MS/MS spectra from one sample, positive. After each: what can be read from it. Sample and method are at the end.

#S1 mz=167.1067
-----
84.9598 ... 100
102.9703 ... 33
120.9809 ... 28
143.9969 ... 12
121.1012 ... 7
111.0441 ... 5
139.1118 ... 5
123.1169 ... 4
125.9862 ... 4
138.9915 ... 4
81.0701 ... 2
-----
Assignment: Tentative composition C10H15O2+. Some main peaks are unassigned, so the spectrum may be mixed. RT 7.0 min.

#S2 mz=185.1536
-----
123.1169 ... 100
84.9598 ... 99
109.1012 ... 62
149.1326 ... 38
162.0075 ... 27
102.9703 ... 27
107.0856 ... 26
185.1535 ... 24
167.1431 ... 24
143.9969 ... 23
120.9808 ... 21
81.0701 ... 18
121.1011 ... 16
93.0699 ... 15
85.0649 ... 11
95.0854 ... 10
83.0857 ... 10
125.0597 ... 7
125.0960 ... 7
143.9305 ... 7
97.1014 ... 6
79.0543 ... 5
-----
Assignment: C11H21O2+; most likely C11H20O2 as [M+H]+. No structure assigned. Confidence 0.88. RT 7.6 min.
Peaks: 79.0543 C6H7+; 81.0701 C6H9+; 83.0857 C6H11+; 85.0649 C5H9O+; 93.0699 C7H9+ loss of C4H12O2; 95.0854 C7H11+ loss of C4H10O2; 97.1014 C7H13+ loss of C4H8O2; 107.0856 C8H11+ loss of C3H10O2; 109.1012 C8H13+ loss of C3H8O2; 121.1011 C9H13+ loss of C2H8O2; 123.1169 C9H15+ loss of C2H6O2; 125.0960 C8H13O+ loss of C3H8O; 149.1326 C11H17+ loss of 2 H2O; 167.1431 C11H19O+ loss of H2O; 185.1535 C11H21O2+ (precursor)

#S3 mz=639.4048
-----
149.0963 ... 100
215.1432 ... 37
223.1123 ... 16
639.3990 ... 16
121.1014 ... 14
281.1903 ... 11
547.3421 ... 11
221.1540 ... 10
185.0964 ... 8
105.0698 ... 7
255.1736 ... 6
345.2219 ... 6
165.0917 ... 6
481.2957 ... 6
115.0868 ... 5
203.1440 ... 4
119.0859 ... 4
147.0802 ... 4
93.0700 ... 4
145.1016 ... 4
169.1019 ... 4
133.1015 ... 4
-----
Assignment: Tentative composition C42H55O5+. Confidence 0.58. RT 10.2 min.
Peaks: 93.0700 C7H9+; 105.0698 C8H9+; 119.0859 C9H11+; 121.1014 C9H13+; 147.0802 C10H11O+; 149.0963 C10H13O+; 165.0917 C10H13O2+; 185.0964 C13H13O+; 203.1440 C14H19O+; 215.1432 C15H19O+; 221.1540 C14H21O2+; 223.1123 C16H15O+; 281.1903 C20H25O+; 345.2219 C25H29O+; 481.2957 C30H41O5+; 547.3421 C35H47O5+ loss of C7H8; 639.3990 C42H55O5+ (precursor)

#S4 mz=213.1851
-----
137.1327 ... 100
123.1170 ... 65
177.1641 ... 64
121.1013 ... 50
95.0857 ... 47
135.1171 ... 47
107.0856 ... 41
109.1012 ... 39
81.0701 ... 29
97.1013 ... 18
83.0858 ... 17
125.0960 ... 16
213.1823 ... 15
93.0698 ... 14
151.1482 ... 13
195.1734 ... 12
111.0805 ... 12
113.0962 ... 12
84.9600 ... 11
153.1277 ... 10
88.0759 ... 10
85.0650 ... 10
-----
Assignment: C13H25O2+; most likely C13H24O2 as [M+H]+. No structure assigned. Confidence 0.89. RT 9.1 min.
Peaks: 81.0701 C6H9+; 83.0858 C6H11+; 85.0650 C5H9O+; 93.0698 C7H9+; 95.0857 C7H11+; 97.1013 C7H13+; 107.0856 C8H11+; 109.1012 C8H13+; 111.0805 C7H11O+; 113.0962 C7H13O+; 123.1170 C9H15+ loss of C4H10O2; 125.0960 C8H13O+ loss of C5H12O; 135.1171 C10H15+ loss of C3H10O2; 137.1327 C10H17+ loss of C3H8O2; 151.1482 C11H19+ loss of C2H6O2; 153.1277 C10H17O+ loss of C3H8O; 177.1641 C13H21+ loss of 2 H2O

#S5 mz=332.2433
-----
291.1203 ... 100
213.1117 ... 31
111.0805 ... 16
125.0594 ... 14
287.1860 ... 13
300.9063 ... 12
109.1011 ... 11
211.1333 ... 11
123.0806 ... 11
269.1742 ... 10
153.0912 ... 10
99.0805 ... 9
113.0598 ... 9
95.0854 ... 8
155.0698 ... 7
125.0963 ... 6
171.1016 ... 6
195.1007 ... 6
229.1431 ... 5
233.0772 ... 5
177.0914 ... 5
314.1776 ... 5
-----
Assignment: The ion is C17H34NO5+. A better scan would help confirm this. Some main peaks are unassigned, so the spectrum may be mixed. RT 6.3 min.

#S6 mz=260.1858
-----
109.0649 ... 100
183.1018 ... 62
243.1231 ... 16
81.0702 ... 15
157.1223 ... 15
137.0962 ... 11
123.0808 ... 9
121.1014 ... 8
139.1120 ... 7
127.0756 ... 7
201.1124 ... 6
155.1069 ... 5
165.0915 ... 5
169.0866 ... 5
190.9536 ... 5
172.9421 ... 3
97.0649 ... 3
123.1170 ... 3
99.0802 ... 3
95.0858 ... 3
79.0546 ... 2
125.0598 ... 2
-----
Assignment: Tentative composition C13H26NO4+. Confidence 0.80. RT 6.5 min.
Peaks: 81.0702 C6H9+; 109.0649 C7H9O+; 121.1014 C9H13+; 123.0808 C8H11O+; 127.0756 C7H11O2+; 137.0962 C9H13O+; 139.1120 C9H15O+; 155.1069 C9H15O2+; 157.1223 C9H17O2+; 165.0915 C10H13O2+ loss of C3H13NO2; 183.1018 C10H15O3+ loss of C3H11NO; 201.1124 C10H17O4+ loss of C3H9N

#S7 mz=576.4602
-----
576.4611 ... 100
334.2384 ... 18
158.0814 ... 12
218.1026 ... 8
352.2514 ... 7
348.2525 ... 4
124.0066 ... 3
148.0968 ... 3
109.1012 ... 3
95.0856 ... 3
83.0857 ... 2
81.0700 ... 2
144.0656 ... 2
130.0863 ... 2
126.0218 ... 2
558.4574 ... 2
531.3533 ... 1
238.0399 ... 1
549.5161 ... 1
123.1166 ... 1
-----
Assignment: C33H63NNaO5+; most likely C33H63NO5 as [M+Na]+. No structure assigned. Another ion of the same compound would help confirm this. Confidence 0.93. RT 10.8 min.
Peaks: 81.0700 C6H9+; 83.0857 C6H11+; 95.0856 C7H11+; 109.1012 C8H13+; 123.1166 C9H15+; 130.0863 C6H12NO2+; 144.0656 C6H10NO3+; 148.0968 C6H14NO3+; 158.0814 C7H12NO3+; 218.1026 C9H16NO5+; 576.4611 C33H63NNaO5+ (precursor)

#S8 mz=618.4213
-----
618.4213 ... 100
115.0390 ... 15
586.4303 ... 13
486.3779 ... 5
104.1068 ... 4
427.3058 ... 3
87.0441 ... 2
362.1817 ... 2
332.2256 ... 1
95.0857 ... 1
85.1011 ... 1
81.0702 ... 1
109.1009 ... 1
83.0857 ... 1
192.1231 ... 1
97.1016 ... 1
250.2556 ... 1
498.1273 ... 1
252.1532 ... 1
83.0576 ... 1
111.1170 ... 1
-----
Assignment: Small ions: 115.0390 C5H7O3+, 109.1009 C8H13+, 104.1068 C5H14NO+, 97.1016 C7H13+, 95.0857 C7H11+, 87.0441 C4H7O2+, 85.1011 C6H13+, 83.0857 C6H11+, 81.0702 C6H9+. Possible markers: 104.1068 (choline). RT 10.1 min.

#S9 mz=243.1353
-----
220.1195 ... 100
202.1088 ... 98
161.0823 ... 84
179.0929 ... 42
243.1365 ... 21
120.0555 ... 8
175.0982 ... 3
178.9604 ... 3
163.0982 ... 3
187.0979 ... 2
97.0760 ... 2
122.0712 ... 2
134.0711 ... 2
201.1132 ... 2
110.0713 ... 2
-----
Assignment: The ion is C12H15N6+. Another ion of the same compound would help confirm this. Confidence 0.97. RT 12.9 min.
Peaks: 120.0555 C6H6N3+; 161.0823 C8H9N4+ loss of C4H6N2; 202.1088 C10H12N5+ loss of C2H3N; 243.1365 C12H15N6+ (precursor)

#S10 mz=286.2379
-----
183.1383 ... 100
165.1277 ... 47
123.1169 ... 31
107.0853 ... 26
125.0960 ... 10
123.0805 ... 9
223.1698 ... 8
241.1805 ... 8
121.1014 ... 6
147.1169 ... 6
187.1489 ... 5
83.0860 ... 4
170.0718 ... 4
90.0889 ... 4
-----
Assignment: C16H32NO3+; most likely C16H28O3 as [M+NH4]+. No structure assigned. Confidence 0.73. RT 8.7 min.
Peaks: 83.0860 C6H11+; 107.0853 C8H11+; 121.1014 C9H13+; 123.0805 C8H11O+; 123.1169 C9H15+; 125.0960 C8H13O+; 147.1169 C11H15+; 183.1383 C11H19O2+; 187.1489 C14H19+ loss of C2H13NO3; 223.1698 C14H23O2+ loss of C2H9NO; 241.1805 C14H25O3+ loss of C2H7N

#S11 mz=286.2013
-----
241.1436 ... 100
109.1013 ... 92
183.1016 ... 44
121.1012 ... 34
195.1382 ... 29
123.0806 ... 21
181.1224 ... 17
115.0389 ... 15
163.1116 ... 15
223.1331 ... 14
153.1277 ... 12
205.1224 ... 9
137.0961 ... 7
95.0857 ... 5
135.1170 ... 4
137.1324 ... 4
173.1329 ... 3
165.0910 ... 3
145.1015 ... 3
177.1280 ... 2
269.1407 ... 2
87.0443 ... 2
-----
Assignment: Tentative composition C15H28NO4+. A better scan would help confirm this. Confidence 0.86. RT 7.2 min.
Peaks: 95.0857 C7H11+; 109.1013 C8H13+; 115.0389 C5H7O3+; 121.1012 C9H13+; 123.0806 C8H11O+; 135.1170 C10H15+; 137.0961 C9H13O+; 153.1277 C10H17O+; 181.1224 C11H17O2+; 183.1016 C10H15O3+; 195.1382 C12H19O2+ loss of C3H9NO2; 205.1224 C13H17O2+ loss of C2H11NO2; 223.1331 C13H19O3+ loss of C2H9NO; 241.1436 C13H21O4+ loss of C2H7N

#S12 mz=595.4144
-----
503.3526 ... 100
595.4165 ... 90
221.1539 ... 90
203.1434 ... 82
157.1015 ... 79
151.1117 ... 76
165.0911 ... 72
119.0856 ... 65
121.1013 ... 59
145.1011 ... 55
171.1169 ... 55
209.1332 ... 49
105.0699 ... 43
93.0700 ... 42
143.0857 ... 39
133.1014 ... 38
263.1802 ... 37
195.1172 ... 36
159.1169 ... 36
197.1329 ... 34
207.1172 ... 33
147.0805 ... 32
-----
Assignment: Candidate ion formulas, none certain: C41H55O3+ (100% of fragment height). If right, neutral C41H54O3, [M+H]+. If C41H55O3+: fragment formulas: 503.3526 C34H47O3+, 263.1802 C20H23+, 221.1539 C14H21O2+, 209.1332 C16H17+, 207.1172 C16H15+, 203.1434 C14H19O+, 197.1329 C15H17+, 195.1172 C15H15+, 171.1169 C13H15+, 165.0911 C10H13O2+, 159.1169 C12H15+, 157.1015 C12H13+, 151.1117 C10H15O+, 147.0805 C10H11O+, 145.1011 C11H13+, 143.0857 C11H11+, 133.1014 C10H13+, 121.1013 C9H13+, 119.0856 C9H11+, 105.0699 C8H9+, 93.0700 C7H9+. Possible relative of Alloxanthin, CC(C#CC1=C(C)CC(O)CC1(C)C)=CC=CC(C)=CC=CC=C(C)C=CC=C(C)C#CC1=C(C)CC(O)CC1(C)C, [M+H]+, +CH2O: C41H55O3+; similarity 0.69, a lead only. RT 10.6 min.

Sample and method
Source given for the study: environmental samples
Acquired on: Q Exactive
Study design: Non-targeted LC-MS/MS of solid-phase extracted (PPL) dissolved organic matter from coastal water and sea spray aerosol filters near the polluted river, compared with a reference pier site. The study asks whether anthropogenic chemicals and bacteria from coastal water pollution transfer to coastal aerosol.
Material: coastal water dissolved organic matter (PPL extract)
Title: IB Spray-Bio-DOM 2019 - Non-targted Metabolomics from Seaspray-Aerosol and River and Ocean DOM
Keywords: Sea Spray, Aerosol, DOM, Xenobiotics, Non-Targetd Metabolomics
